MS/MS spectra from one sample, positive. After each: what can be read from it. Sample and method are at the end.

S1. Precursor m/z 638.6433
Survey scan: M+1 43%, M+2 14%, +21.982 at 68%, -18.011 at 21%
60.0449, 18 C2H6NO+
91.9487, 11
95.0860, 10 C7H11+
266.2852, 35 C18H36N+
284.2960, 57 C18H38NO+
302.3065, 11 C18H40NO2+
354.3741, 35 C23H48NO+
602.6237, 8 C41H80NO+ loss of 2 H2O
620.5366, 6
620.6357, 100 C41H82NO2+ loss of H2O
-> Likely the lipid Cer 41:0;O2 (C41H83NO3, [M+H]+). Observed at 17.8 min. CE 27.5.

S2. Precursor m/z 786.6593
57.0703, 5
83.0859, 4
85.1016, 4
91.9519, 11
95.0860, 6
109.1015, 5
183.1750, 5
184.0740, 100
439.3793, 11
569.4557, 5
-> Low-mass fragments fit 109.1015 C8H13+, 95.0860 C7H11+. The spectrum may be mixed. Observed at 18.0 min. CE 27.5.

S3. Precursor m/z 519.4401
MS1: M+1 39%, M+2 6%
57.0704, 47 C4H9+
67.0547, 44 C5H7+
71.0858, 34 C5H11+
81.0702, 69 C6H9+
83.0858, 30 C6H11+
85.1015, 27 C6H13+
95.0859, 100 C7H11+
109.1016, 60 C8H13+
183.1753, 35 C12H23O+
519.4436, 54 precursor
-> Ion formula probably C33H59O4+. Observed at 17.9 min. CE 27.5.

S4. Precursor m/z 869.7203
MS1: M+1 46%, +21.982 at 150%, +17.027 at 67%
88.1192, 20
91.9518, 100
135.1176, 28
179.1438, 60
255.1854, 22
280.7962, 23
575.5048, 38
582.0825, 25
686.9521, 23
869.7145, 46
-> Ion formula probably C55H97O7+. This ion alone may not settle the call. Much of the strong signal is not assigned to this ion. Observed at 17.9 min. CE 27.5.

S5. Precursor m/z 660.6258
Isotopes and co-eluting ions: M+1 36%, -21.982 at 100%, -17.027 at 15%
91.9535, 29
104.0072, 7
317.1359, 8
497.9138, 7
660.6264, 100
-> Composition C41H83NNaO3+; not identified further. This ion alone may not settle the call. Observed at 17.9 min. CE 27.5.

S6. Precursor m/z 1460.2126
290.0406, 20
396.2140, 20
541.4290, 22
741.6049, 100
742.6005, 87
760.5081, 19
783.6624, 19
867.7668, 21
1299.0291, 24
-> Composition C90H164NaO12+; not identified further. This ion alone may not settle the call. Much of the strong signal is not assigned to this ion. Observed at 18.0 min. CE 27.5.

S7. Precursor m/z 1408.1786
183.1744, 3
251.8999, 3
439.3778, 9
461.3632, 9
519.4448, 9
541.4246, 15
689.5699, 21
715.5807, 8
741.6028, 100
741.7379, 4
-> Ion formula probably C86H160NaO12+. This ion alone may not settle the call. Much of the strong signal is not assigned to this ion. Observed at 17.9 min. CE 27.5.

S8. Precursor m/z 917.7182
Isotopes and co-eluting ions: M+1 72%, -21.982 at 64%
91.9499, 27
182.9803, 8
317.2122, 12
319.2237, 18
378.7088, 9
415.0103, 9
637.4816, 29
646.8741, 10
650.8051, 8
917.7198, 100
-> Composition C57H98NaO7+; not identified further. A better scan would help confirm this. Observed at 17.9 min. CE 27.5.

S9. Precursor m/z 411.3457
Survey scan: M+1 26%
57.0703, 100 C4H9+
71.0858, 85 C5H11+
81.0701, 45 C6H9+
85.1014, 58 C6H13+
91.9501, 44
95.0859, 86 C7H11+
109.1017, 42 C8H13+
155.1432, 45 C10H19O+
183.1749, 30 C12H23O+
411.3478, 55 precursor
-> Ion formula probably C25H47O4+. Observed at 17.9 min. CE 27.5.

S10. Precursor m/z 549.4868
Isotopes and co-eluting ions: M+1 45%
57.0704, 35 C4H9+
67.0545, 32 C5H7+
71.0858, 30 C5H11+
81.0701, 86 C6H9+
91.9524, 100
93.0371, 36
95.0858, 59 C7H11+
97.1015, 29 C7H13+
109.1016, 44 C8H13+
549.4880, 40 precursor
-> Composition C35H65O4+; not identified further. Class: Glycerolipids. A better scan would help confirm this. Observed at 17.9 min. CE 27.5.

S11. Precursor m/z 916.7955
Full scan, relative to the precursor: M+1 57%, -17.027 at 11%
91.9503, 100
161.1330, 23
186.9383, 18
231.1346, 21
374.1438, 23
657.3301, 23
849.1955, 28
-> Ion formula probably C57H106NO7+. This ion alone may not settle the call. Much of the strong signal is not assigned to this ion. Observed at 17.9 min. CE 27.5.

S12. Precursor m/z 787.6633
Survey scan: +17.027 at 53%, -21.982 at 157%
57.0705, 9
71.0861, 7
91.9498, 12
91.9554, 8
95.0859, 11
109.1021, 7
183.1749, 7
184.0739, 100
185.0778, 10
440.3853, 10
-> Low-mass fragments fit 109.1021 C8H13+, 95.0859 C7H11+, 71.0861 C5H11+, 57.0705 C4H9+. Observed at 17.9 min. CE 27.5.

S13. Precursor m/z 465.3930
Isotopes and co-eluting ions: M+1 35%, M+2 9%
51.8967, 21
57.0703, 100 C4H9+
81.0703, 37 C6H9+
91.9499, 47
91.9550, 32
95.0857, 60 C7H11+
109.1014, 41 C8H13+
127.1125, 51 C8H15O+
246.8934, 33
465.3932, 38 precursor
-> Ion C29H53O4+, likely [M+H-H2O]+ of C29H54O5; structure open. A better scan would help confirm this. Observed at 17.9 min. CE 27.5.

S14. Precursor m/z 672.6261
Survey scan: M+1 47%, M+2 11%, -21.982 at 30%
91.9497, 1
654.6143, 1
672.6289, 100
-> Ion formula probably C42H83NNaO3+. This ion alone may not settle the call. Observed at 18.0 min. CE 27.5.

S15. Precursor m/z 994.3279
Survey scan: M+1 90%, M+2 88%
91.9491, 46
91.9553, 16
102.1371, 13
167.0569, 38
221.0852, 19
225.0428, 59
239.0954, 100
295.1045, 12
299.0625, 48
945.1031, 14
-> Likely siloxane background ion. Observed at 17.8 min. CE 27.5.

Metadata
Mass spectrometer: Thermo Q Exactive Orbitrap
Run type: pooled QC
Sample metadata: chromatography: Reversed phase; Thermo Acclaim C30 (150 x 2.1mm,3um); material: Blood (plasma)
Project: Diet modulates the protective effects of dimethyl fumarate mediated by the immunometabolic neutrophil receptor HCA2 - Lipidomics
